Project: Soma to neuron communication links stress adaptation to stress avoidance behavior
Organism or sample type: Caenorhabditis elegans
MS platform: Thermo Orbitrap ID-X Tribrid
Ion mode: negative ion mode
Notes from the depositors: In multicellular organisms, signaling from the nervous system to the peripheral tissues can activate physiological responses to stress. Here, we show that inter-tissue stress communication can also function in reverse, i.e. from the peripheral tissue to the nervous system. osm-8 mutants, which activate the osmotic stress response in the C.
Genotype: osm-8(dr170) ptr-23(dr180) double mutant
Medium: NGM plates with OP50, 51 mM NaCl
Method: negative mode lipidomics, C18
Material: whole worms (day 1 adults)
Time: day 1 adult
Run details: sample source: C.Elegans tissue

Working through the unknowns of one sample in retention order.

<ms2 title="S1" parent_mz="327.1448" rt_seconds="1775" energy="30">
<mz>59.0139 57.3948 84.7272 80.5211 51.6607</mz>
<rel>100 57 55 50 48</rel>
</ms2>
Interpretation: Ion formula probably C16H23O7-. This scan alone may not settle the call. The spectrum may be mixed.

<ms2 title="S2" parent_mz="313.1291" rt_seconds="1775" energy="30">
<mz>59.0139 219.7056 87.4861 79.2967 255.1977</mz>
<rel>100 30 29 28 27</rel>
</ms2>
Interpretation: Ion formula probably C15H21O7-. This scan alone may not settle the call. The spectrum may be mixed.

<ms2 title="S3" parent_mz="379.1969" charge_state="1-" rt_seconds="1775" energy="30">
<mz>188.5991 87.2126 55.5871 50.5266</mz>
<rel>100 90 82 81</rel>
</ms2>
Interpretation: Ion formula probably C17H31O9-. This scan alone may not settle the call. Some main peaks are unassigned, so the spectrum may be mixed.

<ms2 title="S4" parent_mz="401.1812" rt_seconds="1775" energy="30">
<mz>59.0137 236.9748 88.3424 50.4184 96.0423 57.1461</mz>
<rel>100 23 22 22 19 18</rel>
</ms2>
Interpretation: Ion formula probably C19H29O9-. The spectrum may be mixed.

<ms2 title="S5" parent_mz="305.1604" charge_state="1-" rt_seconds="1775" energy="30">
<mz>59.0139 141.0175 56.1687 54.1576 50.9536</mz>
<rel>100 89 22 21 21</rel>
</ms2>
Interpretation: Ion formula probably C14H25O7-. This scan alone may not settle the call. Some main peaks are unassigned, so the spectrum may be mixed. The spectrum may be mixed.

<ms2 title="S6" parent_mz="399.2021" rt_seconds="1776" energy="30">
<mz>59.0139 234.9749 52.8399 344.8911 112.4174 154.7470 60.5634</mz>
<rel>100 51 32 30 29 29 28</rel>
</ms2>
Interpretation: Ion formula probably C20H31O8-. Some main peaks are unassigned, so the spectrum may be mixed. The spectrum may be mixed.

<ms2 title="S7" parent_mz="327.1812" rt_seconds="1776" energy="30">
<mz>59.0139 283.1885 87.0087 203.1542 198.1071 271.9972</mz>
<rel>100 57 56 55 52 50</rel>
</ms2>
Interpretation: The ion is C17H27O6-. This scan alone may not settle the call. The spectrum may be mixed.

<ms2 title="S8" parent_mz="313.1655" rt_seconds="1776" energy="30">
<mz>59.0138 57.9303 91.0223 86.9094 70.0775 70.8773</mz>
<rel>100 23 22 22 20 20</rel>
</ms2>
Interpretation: The ion is C16H25O6-. This scan alone may not settle the call. The spectrum may be mixed.
